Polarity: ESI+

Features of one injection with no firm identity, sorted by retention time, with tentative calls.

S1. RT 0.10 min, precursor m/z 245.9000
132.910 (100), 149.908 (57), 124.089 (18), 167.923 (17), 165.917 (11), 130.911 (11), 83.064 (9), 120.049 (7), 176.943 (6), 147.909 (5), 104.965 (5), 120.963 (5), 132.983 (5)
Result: Likely inorganic or metal-containing ion. (p = 0.80)

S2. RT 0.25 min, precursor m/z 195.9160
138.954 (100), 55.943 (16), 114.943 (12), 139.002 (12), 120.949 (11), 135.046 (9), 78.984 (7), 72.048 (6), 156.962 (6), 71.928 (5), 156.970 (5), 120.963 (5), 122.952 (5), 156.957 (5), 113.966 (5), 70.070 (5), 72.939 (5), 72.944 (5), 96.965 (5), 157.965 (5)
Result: Likely inorganic or metal-containing ion. (p = 0.65)

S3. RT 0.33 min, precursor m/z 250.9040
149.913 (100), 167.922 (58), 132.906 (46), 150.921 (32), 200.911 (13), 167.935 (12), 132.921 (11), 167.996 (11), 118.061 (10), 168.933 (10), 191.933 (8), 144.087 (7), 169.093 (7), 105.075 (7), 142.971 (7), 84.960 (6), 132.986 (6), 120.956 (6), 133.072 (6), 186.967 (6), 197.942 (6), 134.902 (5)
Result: Likely inorganic or metal-containing ion. (p = 0.80)
